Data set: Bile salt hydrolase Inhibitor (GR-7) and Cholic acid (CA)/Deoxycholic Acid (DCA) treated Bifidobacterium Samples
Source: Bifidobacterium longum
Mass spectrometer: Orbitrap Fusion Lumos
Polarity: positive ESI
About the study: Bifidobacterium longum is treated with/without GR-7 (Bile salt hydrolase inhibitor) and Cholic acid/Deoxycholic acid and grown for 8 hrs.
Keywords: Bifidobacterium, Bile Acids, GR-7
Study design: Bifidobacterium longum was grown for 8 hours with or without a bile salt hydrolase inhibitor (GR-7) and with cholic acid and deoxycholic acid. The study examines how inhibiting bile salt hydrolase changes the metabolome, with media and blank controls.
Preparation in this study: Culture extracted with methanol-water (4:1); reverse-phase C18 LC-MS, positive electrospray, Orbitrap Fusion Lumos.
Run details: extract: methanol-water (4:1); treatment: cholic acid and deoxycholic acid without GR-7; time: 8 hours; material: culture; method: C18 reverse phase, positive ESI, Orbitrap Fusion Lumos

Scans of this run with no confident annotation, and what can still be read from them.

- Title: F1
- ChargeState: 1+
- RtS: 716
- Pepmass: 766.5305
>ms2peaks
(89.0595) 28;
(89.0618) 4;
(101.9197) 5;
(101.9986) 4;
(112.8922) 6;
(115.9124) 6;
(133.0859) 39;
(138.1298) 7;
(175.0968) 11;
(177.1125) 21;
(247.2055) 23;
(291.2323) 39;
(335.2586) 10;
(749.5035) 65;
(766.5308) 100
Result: Best ion formula, uncertain: C39H76NO13+. Estimated probability 0.59.
Chance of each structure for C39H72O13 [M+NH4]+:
CCCCCCCCCc1ccc(OCCOCCOCCOCCOCCOCCOCCOCCOCCOCCOCCOCCO)cc1 48%
other 52%
Fragment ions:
89.0595 C4H9O2+
133.0859 C6H13O3+
175.0968 C8H15O4+
177.1125 C8H17O4+
247.2055 C17H27O+
291.2323 C19H31O2+
335.2586 C21H35O3+
749.5035 C39H73O13+ (NH3 lost)
766.5308 C39H76NO13+ (precursor)

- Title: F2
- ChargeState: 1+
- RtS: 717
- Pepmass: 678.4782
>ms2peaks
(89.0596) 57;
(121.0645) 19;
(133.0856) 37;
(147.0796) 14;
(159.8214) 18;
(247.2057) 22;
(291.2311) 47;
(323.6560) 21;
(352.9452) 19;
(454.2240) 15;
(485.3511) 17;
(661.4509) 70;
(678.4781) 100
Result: [M+NH4]+ of C35H64O11; best candidate, uncertain: CCCCCCCCCc1ccc(OCCOCCOCCOCCOCCOCCOCCOCCOCCOCCO)cc1. Class: Phenol ethers. Estimated probability 0.56.
Chance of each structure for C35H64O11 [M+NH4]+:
CCCCCCCCCc1ccc(OCCOCCOCCOCCOCCOCCOCCOCCOCCOCCO)cc1 56%
other 44%
Fragment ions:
89.0596 C4H9O2+
121.0645 C8H9O+
133.0856 C6H13O3+
147.0796 C10H11O+
247.2057 C17H27O+
291.2311 C19H31O2+
661.4509 C35H65O11+ (NH3 lost)
678.4781 C35H68NO11+ (precursor)

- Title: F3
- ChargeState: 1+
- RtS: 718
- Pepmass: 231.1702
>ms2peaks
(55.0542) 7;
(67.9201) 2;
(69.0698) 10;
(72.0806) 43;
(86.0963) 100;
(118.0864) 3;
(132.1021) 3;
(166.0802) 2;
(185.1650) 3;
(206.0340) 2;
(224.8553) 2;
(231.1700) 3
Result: [M+H]+ of C11H22N2O3; a weak lead is H-Ile-Val-OH, CCC(C)C(N)C(=O)NC(C(=O)O)C(C)C or something close to it. Class: Carboxylic acids and derivatives. Estimated probability 0.57.
Chance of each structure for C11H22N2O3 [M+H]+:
H-Ile-Val-OH, CCC(C)C(N)C(=O)NC(C(=O)O)C(C)C 29%
Leucylvaline, CC(C)CC(N)C(=O)NC(C(=O)O)C(C)C 6%
other 65%
Fragment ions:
55.0542 C4H7+
69.0698 C5H9+
72.0806 C4H10N+
86.0963 C5H12N+
231.1700 C11H23N2O3+ (precursor)

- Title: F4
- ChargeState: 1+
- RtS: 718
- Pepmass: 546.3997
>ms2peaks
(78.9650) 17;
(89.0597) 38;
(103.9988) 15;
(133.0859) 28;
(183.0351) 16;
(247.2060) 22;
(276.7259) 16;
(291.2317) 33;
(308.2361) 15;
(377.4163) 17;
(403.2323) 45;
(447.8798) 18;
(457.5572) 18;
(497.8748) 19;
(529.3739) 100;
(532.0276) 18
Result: Best ion formula, uncertain: C29H56NO8+. Estimated probability 0.79.
Chance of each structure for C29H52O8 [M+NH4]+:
CCCCCCCCCc1ccc(OCCOCCOCCOCCOCCOCCOCCO)cc1 37%
CCCCCCCCCc1ccccc1OCCOCCOCCOCCOCCOCCOCCO 4%
CC(C)CCCCCCc1ccccc1OCCOCCOCCOCCOCCOCCOCCO 3%
other 56%
Fragment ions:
247.2060 C17H27O+
291.2317 C19H31O2+
403.2323 C20H35O8+
529.3739 C29H53O8+ (NH3 lost)

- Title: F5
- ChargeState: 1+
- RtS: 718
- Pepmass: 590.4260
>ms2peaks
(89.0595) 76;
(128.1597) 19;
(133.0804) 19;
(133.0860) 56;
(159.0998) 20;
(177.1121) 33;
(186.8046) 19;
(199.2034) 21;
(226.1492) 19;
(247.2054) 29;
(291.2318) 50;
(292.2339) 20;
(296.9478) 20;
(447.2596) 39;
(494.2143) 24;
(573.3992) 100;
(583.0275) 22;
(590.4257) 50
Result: [M+NH4]+ of C31H56O9; best candidate, uncertain: CCCCCCCCCc1ccc(OCCOCCOCCOCCOCCOCCOCCOCCO)cc1. Estimated probability 0.66.
Chance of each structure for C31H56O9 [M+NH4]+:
CCCCCCCCCc1ccc(OCCOCCOCCOCCOCCOCCOCCOCCO)cc1 66%
other 34%
Fragment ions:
247.2054 C17H27O+
291.2318 C19H31O2+
447.2596 C22H39O9+
573.3992 C31H57O9+ (NH3 lost)
590.4257 C31H60NO9+ (precursor)

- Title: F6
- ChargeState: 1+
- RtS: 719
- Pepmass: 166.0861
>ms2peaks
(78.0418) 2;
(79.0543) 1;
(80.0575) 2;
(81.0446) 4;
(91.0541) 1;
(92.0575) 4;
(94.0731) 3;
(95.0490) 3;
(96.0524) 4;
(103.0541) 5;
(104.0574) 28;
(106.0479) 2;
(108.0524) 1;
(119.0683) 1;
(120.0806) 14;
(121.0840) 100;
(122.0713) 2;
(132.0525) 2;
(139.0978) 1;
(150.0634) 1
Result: Ion formula C9H12NO2+; adduct and structure open. Much of the strong signal is not assigned to this ion.

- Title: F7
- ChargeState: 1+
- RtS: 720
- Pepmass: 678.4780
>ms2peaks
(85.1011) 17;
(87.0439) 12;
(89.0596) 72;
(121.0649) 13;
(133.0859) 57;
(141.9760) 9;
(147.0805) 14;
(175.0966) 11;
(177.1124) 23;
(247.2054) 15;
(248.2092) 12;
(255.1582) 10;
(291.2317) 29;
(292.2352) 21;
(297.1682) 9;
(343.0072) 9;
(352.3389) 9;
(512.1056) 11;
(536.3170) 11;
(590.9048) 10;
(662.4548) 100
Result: Best ion formula, uncertain: C35H68NO11+. Estimated probability 0.89.
Fragment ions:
85.1011 C6H13+
87.0439 C4H7O2+
89.0596 C4H9O2+
121.0649 C8H9O+
133.0859 C6H13O3+
147.0805 C10H11O+
175.0966 C8H15O4+
177.1124 C8H17O4+
247.2054 C17H27O+
255.1582 C14H23O4+
291.2317 C19H31O2+

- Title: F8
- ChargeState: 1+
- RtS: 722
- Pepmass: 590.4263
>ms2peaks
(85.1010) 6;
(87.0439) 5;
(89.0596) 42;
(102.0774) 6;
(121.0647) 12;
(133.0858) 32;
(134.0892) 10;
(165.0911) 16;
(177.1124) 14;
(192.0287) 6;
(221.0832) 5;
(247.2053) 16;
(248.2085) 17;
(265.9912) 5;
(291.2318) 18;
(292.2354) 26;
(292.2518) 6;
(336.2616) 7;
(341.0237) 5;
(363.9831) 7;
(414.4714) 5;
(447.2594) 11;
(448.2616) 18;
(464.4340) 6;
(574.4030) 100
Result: Best ion formula, uncertain: C31H60NO9+.

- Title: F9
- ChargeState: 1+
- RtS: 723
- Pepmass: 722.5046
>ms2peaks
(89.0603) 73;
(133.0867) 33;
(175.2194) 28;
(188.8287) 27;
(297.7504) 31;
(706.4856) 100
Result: [M+NH4]+ of C37H68O12; best candidate, uncertain: CCCCCCCCCc1ccc(OCCOCCOCCOCCOCCOCCOCCOCCOCCOCCOCCO)cc1. A better scan would help confirm this. Estimated probability 0.60.
Chance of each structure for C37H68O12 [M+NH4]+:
CCCCCCCCCc1ccc(OCCOCCOCCOCCOCCOCCOCCOCCOCCOCCOCCO)cc1 60%
other 40%
Fragment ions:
89.0603 C4H9O2+
133.0867 C6H13O3+

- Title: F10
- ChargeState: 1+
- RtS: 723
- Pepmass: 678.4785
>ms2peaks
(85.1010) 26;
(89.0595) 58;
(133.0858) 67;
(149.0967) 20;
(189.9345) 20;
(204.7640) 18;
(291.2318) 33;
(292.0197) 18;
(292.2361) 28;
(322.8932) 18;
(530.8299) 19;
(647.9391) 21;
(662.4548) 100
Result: C35H68NO11+; most likely C35H64O11 as [M+NH4]+. No structure assigned.

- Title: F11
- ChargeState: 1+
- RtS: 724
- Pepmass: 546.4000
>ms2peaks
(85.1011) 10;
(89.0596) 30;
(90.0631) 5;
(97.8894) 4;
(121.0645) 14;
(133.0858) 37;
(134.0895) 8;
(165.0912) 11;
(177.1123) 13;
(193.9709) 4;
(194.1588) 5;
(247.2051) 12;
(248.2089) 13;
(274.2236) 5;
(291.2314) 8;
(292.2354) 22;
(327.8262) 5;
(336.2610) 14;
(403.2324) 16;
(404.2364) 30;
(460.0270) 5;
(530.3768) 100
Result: C29H56NO8+; most likely C29H52O8 as [M+NH4]+. No structure assigned.

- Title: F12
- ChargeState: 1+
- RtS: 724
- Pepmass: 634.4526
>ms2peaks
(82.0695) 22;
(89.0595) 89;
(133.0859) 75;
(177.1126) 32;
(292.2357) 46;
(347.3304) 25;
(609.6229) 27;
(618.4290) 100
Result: Ion formula C33H64NO10+; adduct and structure open. Estimated probability 0.92.
Fragment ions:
89.0595 C4H9O2+
133.0859 C6H13O3+
177.1126 C8H17O4+
347.3304 C24H43O+

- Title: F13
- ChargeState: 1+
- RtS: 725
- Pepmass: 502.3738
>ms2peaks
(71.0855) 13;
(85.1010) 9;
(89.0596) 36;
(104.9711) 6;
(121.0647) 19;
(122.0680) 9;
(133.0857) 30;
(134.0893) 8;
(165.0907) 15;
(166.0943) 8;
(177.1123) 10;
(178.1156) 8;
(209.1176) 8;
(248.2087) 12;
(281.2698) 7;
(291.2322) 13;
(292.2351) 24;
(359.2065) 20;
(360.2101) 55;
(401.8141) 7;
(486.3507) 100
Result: C27H52NO7+; most likely C27H48O7 as [M+NH4]+. No structure assigned.

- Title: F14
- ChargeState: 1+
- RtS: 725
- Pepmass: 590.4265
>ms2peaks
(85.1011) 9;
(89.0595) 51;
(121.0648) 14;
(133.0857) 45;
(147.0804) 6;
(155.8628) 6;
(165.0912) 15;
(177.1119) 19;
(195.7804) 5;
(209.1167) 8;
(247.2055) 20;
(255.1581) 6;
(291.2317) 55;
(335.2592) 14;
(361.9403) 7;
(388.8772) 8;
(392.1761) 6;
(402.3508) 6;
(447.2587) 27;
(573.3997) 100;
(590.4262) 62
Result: [M+NH4]+ of C31H56O9; best candidate, uncertain: CCCCCCCCCc1ccc(OCCOCCOCCOCCOCCOCCOCCOCCO)cc1. A better scan would help confirm this. Estimated probability 0.65.
Chance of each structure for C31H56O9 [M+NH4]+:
CCCCCCCCCc1ccc(OCCOCCOCCOCCOCCOCCOCCOCCO)cc1 65%
other 35%
Fragment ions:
85.1011 C6H13+
121.0648 C8H9O+
147.0804 C10H11O+
165.0912 C10H13O2+
209.1167 C12H17O3+
247.2055 C17H27O+
255.1581 C14H23O4+
291.2317 C19H31O2+
447.2587 C22H39O9+
573.3997 C31H57O9+ (NH3 lost)
590.4262 C31H60NO9+ (precursor)

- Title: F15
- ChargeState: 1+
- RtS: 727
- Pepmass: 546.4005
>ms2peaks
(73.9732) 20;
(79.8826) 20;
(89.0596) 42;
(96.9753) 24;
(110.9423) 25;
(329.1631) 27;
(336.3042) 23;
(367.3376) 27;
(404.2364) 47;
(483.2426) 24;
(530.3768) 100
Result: Ion formula C29H56NO8+; adduct and structure open. A better scan would help confirm this.

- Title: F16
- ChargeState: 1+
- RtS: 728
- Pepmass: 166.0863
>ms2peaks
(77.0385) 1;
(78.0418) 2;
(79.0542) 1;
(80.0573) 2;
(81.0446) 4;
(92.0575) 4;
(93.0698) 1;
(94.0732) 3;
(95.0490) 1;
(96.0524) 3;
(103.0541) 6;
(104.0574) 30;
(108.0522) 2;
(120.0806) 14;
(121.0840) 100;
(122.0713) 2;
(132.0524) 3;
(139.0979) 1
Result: Ion formula C9H12NO2+; adduct and structure open. Much of the strong signal is not assigned to this ion.
